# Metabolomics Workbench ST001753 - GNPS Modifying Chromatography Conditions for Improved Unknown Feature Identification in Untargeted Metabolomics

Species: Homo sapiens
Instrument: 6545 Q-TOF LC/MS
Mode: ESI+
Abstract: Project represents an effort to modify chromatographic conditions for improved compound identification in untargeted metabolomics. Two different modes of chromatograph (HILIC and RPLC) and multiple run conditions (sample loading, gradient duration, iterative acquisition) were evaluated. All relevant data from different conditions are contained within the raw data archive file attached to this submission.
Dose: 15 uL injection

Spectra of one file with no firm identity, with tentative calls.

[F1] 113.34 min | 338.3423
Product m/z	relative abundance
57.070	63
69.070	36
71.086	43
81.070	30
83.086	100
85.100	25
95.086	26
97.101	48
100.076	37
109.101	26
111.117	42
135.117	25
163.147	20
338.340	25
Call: Tentatively the lipid FA 22:1 amide (C22H43NO, [M+H]+).
Annotated peaks: m/z 338.340 precursor | m/z 163.147 C12H19+ | m/z 135.117 C10H15+ | m/z 111.117 C8H15+ | m/z 109.101 C8H13+ | m/z 100.076 C5H10NO+ | m/z 97.101 C7H13+ | m/z 95.086 C7H11+ | m/z 85.100 C6H13+ | m/z 83.086 C6H11+ | m/z 81.070 C6H9+ | m/z 71.086 C5H11+ | m/z 69.070 C5H9+ | m/z 57.070 C4H9+

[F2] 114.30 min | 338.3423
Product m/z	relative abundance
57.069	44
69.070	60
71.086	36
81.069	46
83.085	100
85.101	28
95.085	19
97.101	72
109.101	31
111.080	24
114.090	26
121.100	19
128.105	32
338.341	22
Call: Tentatively the lipid FA 22:1 amide (C22H43NO, [M+H]+).
Annotated peaks: m/z 338.341 precursor | m/z 114.090 C6H12NO+ | m/z 111.080 C7H11O+ | m/z 109.101 C8H13+ | m/z 97.101 C7H13+ | m/z 95.085 C7H11+ | m/z 85.101 C6H13+ | m/z 83.085 C6H11+ | m/z 81.069 C6H9+ | m/z 71.086 C5H11+ | m/z 69.070 C5H9+ | m/z 57.069 C4H9+

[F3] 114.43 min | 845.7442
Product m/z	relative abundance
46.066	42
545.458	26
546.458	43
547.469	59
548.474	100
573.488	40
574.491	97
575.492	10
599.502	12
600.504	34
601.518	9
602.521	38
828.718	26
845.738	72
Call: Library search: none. Formula: undetermined. Low-mass fragments fit 46.066 C2H8N+.

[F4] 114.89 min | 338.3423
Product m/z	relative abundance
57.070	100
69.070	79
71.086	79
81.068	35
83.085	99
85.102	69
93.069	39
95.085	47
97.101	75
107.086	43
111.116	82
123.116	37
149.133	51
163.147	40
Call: Tentatively the lipid FA 22:1 amide (C22H43NO, [M+H]+).
Annotated peaks: m/z 163.147 C12H19+ | m/z 149.133 C11H17+ | m/z 123.116 C9H15+ | m/z 111.116 C8H15+ | m/z 107.086 C8H11+ | m/z 97.101 C7H13+ | m/z 95.085 C7H11+ | m/z 93.069 C7H9+ | m/z 85.102 C6H13+ | m/z 83.085 C6H11+ | m/z 71.086 C5H11+ | m/z 69.070 C5H9+ | m/z 57.070 C4H9+

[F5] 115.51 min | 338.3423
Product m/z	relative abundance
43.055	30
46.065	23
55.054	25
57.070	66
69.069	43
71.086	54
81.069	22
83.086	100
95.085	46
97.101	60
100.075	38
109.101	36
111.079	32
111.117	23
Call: Tentatively the lipid FA 22:1 amide (C22H43NO, [M+H]+).
Annotated peaks: m/z 111.117 C8H15+ | m/z 111.079 C7H11O+ | m/z 109.101 C8H13+ | m/z 100.075 C5H10NO+ | m/z 97.101 C7H13+ | m/z 95.085 C7H11+ | m/z 83.086 C6H11+ | m/z 81.069 C6H9+ | m/z 71.086 C5H11+ | m/z 69.069 C5H9+ | m/z 57.070 C4H9+ | m/z 55.054 C4H7+ | m/z 46.065 C2H8N+ | m/z 43.055 C3H7+

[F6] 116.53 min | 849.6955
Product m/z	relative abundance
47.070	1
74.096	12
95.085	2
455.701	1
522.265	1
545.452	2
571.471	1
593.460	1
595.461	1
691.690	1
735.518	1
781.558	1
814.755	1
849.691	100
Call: Best ion formula, uncertain: C53H94NaO6+.

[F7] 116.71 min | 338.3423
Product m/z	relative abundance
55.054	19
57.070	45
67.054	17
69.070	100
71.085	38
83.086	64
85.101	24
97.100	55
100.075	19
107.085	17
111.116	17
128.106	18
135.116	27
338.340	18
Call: C22H44NO+; most likely C22H43NO as [M+H]+. No structure assigned. Likely class: Fatty Acyls.
Annotated peaks: m/z 338.340 precursor | m/z 135.116 C10H15+ | m/z 128.106 C7H14NO+ | m/z 111.116 C8H15+ | m/z 107.085 C8H11+ | m/z 100.075 C5H10NO+ | m/z 97.100 C7H13+ | m/z 85.101 C6H13+ | m/z 83.086 C6H11+ | m/z 71.085 C5H11+ | m/z 69.070 C5H9+ | m/z 67.054 C5H7+ | m/z 57.070 C4H9+ | m/z 55.054 C4H7+

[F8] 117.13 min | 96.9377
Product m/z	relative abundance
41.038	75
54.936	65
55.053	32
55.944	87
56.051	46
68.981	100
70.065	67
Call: Reads as inorganic or metal-containing ion.

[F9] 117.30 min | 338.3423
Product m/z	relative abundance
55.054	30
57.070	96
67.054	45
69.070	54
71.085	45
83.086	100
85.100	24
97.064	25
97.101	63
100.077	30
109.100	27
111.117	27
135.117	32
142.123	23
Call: C22H44NO+; most likely C22H43NO as [M+H]+. No structure assigned. Likely class: Fatty Acyls.
Annotated peaks: m/z 142.123 C8H16NO+ | m/z 135.117 C10H15+ | m/z 111.117 C8H15+ | m/z 109.100 C8H13+ | m/z 97.101 C7H13+ | m/z 97.064 C6H9O+ | m/z 85.100 C6H13+ | m/z 83.086 C6H11+ | m/z 71.085 C5H11+ | m/z 69.070 C5H9+ | m/z 67.054 C5H7+ | m/z 57.070 C4H9+ | m/z 55.054 C4H7+

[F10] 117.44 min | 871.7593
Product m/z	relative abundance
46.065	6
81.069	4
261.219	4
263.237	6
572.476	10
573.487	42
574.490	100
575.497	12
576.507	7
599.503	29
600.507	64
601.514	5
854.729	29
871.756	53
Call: Ion formula C55H100NO6+; adduct and structure open. The selected precursor is its M+1 isotope peak.

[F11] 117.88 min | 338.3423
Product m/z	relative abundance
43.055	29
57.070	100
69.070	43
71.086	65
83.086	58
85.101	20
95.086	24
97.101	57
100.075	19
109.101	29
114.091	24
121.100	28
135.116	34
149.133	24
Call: Tentatively the lipid FA 22:1 amide (C22H43NO, [M+H]+).
Annotated peaks: m/z 135.116 C10H15+ | m/z 121.100 C9H13+ | m/z 114.091 C6H12NO+ | m/z 109.101 C8H13+ | m/z 100.075 C5H10NO+ | m/z 97.101 C7H13+ | m/z 95.086 C7H11+ | m/z 85.101 C6H13+ | m/z 83.086 C6H11+ | m/z 71.086 C5H11+ | m/z 69.070 C5H9+ | m/z 57.070 C4H9+ | m/z 43.055 C3H7+

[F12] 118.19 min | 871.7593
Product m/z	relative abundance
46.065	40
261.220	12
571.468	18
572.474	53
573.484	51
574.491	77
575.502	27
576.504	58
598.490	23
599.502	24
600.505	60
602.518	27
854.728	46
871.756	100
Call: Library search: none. Formula: undetermined. Low-mass fragments fit 46.065 C2H8N+.

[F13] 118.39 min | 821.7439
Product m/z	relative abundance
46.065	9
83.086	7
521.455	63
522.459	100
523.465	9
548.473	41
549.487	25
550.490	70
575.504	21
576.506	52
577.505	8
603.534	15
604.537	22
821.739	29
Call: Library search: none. Formula: undetermined. Low-mass fragments fit 83.086 C6H11+, 46.065 C2H8N+.

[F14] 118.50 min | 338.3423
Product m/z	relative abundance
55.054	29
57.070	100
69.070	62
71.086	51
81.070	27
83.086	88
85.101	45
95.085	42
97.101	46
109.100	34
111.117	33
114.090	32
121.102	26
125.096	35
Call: Tentatively the lipid FA 22:1 amide (C22H43NO, [M+H]+).
Annotated peaks: m/z 125.096 C8H13O+ | m/z 111.117 C8H15+ | m/z 109.100 C8H13+ | m/z 97.101 C7H13+ | m/z 95.085 C7H11+ | m/z 85.101 C6H13+ | m/z 83.086 C6H11+ | m/z 81.070 C6H9+ | m/z 71.086 C5H11+ | m/z 69.070 C5H9+ | m/z 57.070 C4H9+ | m/z 55.054 C4H7+

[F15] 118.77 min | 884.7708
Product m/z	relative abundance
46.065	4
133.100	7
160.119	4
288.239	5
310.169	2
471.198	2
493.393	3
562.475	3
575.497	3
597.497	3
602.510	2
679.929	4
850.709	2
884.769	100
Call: Best ion formula, uncertain: C56H102NO6+.
